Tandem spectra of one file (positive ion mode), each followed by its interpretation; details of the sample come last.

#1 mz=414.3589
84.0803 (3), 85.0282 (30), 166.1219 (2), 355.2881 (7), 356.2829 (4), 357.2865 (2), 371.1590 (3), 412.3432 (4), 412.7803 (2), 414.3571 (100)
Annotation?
Fragment formulas: 166.1219 C10H16NO+, 85.0282 C4H5O2+, 84.0803 C5H10N+. Ion formula probably C24H48NO4+. Class: Fatty Acyls. RT = 542 s

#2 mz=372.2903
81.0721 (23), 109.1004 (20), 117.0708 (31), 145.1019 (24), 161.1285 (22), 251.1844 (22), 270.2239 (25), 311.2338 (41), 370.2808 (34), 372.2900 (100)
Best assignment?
Fragment formulas: 145.1019 C11H13+, 117.0708 C9H9+, 109.1004 C8H13+. Ion formula probably C24H38NO2+. RT = 560 s

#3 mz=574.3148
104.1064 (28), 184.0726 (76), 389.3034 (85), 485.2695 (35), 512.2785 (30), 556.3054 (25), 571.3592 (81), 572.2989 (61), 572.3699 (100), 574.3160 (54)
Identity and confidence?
Main product ions: 556.3054 C28H47NO8P+, 512.2785 C26H43NO7P+, 184.0726 C5H15NO4P+, 104.1064 C5H14NO+. Ion formula probably C28H49NO9P+. RT = 534 s

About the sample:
Acquired on: maXis
Run type: pooled QC
Study: CalTech murine model autism study
Keywords: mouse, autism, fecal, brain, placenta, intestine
